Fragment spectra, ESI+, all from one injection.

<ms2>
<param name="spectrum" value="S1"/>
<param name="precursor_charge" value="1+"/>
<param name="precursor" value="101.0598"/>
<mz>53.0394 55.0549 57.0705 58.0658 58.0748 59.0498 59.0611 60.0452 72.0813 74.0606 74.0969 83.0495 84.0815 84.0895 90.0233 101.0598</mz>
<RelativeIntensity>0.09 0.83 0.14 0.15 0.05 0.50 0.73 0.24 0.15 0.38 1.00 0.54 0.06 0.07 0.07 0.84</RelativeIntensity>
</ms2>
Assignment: Composition C5H9O2+; not identified further. Possibly formed in the source. Eluted at 8.3 min.

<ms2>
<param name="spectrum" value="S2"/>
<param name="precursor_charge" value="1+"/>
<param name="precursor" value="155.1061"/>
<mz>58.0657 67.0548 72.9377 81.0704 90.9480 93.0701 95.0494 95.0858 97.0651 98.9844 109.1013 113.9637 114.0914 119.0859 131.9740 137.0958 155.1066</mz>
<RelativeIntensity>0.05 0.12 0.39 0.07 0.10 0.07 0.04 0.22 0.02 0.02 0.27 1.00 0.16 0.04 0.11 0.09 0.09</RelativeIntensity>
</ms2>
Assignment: C9H15O2+; most likely C9H14O2 as [M+H]+. No structure assigned. Much of the strong signal is not assigned to this ion. Eluted at 8.4 min.

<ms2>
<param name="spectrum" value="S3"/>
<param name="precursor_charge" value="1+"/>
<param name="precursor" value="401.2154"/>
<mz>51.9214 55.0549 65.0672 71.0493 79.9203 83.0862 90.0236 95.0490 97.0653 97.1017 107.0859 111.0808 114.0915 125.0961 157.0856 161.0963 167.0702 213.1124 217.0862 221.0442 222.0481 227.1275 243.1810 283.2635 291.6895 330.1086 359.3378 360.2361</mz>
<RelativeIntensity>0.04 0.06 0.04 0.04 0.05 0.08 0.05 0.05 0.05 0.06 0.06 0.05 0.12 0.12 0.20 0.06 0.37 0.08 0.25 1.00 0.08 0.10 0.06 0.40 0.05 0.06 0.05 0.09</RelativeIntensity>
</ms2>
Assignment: Composition C20H33O8+; not identified further. A better scan would help confirm this. Much of the strong signal is not assigned to this ion. Eluted at 8.3 min.

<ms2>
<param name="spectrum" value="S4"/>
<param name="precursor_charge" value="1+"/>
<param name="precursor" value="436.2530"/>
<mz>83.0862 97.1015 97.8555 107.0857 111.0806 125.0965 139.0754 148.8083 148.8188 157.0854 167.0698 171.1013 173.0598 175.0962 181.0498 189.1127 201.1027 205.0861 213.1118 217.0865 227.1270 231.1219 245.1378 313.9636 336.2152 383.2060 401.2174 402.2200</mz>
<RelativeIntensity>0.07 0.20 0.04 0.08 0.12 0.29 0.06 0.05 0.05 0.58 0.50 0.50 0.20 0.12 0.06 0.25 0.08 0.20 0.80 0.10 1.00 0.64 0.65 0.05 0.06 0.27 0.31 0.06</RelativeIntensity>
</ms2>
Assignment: Tentative composition C20H38NO9+. Eluted at 8.3 min.
Assigned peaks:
  m/z 401.2174 C20H33O8+ (H2O + NH3 lost)
  m/z 383.2060 C20H31O7+ (2 H2O + NH3 lost)
  m/z 336.2152 C19H30NO4+
  m/z 245.1378 C12H21O5+
  m/z 231.1219 C11H19O5+
  m/z 227.1270 C12H19O4+
  m/z 217.0865 C13H13O3+
  m/z 213.1118 C11H17O4+
  m/z 205.0861 C12H13O3+
  m/z 189.1127 C9H17O4+
  m/z 181.0498 C9H9O4+
  m/z 175.0962 C8H15O4+
  m/z 173.0598 C11H9O2+
  m/z 171.1013 C9H15O3+
  m/z 167.0698 C9H11O3+
  m/z 157.0854 C8H13O3+
  m/z 139.0754 C8H11O2+
  m/z 125.0965 C8H13O+
  m/z 111.0806 C7H11O+
  m/z 107.0857 C8H11+
  m/z 97.1015 C7H13+
  m/z 83.0862 C6H11+

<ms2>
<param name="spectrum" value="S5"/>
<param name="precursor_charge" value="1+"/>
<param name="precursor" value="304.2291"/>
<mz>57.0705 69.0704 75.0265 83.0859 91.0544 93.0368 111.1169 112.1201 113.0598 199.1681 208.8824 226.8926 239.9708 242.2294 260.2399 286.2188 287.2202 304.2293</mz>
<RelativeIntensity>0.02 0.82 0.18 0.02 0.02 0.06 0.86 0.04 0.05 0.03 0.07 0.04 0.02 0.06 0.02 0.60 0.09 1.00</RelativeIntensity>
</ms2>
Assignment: Neutral losses: H2O to 286.2188. Candidate ion formulas, none certain: C16H34NO2S+ (score 0.58, explains 73%). If right, neutral C16H33NO2S, [M+H]+. Under C16H34NO2S+: main product ions: 286.2188 C16H32NOS+, 113.0598 C6H9O2+, 111.1169 C8H15+, 93.0368 C3H9OS+, 75.0265 C3H7S+, 69.0704 C5H9+. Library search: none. Eluted at 8.4 min.

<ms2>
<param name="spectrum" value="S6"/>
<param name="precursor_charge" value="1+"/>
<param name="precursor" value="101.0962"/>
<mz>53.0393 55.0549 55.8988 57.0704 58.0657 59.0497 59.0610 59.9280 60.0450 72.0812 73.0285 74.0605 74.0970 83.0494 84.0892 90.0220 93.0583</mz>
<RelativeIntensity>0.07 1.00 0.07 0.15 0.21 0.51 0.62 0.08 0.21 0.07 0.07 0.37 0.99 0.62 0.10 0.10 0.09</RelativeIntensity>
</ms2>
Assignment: C6H13O+; most likely C6H12O as [M+H]+. No structure assigned. Eluted at 8.4 min.

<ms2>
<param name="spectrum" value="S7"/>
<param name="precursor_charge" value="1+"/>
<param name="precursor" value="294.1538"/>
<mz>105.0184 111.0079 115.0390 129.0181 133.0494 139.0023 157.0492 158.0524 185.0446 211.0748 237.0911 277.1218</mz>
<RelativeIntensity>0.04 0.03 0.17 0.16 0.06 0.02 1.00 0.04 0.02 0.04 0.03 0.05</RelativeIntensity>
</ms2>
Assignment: Likely Triethyl citrate, CCOC(=O)CC(O)(CC(=O)OCC)C(=O)OCC (C12H20O7, [M+NH4]+). Likely class: Carboxylic acids and derivatives. Eluted at 8.4 min.
Assigned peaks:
  m/z 157.0492 C7H9O4+
  m/z 133.0494 C5H9O4+
  m/z 129.0181 C5H5O4+
  m/z 115.0390 C5H7O3+
Chance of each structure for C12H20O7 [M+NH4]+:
  Triethyl citrate, CCOC(=O)CC(O)(CC(=O)OCC)C(=O)OCC (0.86)
  something else (0.14)

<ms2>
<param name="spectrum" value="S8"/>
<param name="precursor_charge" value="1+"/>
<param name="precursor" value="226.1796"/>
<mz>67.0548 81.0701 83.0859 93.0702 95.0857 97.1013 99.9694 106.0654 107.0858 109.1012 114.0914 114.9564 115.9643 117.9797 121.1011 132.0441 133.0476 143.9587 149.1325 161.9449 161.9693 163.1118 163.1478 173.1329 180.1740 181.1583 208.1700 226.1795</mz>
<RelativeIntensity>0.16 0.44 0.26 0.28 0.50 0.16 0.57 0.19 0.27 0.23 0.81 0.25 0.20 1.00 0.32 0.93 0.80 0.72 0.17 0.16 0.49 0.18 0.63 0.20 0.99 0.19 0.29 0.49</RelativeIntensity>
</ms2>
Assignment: Composition C13H24NO2+; not identified further. Eluted at 8.4 min.
Assigned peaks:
  m/z 226.1795 C13H24NO2+ (precursor)
  m/z 208.1700 C13H22NO+ (H2O lost)
  m/z 181.1583 C12H21O+ (CH3NO lost)
  m/z 180.1740 C12H22N+ (CH2O2 lost)
  m/z 173.1329 C13H17+ (2 H2O + NH3 lost)
  m/z 163.1478 C12H19+ (CH5NO2 lost)
  m/z 163.1118 C11H15O+ (C2H9NO lost)
  m/z 149.1325 C11H17+ (C2H7NO2 lost)
  m/z 121.1011 C9H13+
  m/z 114.0914 C6H12NO+
  m/z 109.1012 C8H13+
  m/z 107.0858 C8H11+
  m/z 106.0654 C7H8N+
  m/z 97.1013 C7H13+
  m/z 95.0857 C7H11+
  m/z 93.0702 C7H9+
  m/z 83.0859 C6H11+
  m/z 81.0701 C6H9+
  m/z 67.0548 C5H7+

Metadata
Listed for the study as a whole: Bacteria, Fungi
Instrument: Q Exactive Plus
Preparation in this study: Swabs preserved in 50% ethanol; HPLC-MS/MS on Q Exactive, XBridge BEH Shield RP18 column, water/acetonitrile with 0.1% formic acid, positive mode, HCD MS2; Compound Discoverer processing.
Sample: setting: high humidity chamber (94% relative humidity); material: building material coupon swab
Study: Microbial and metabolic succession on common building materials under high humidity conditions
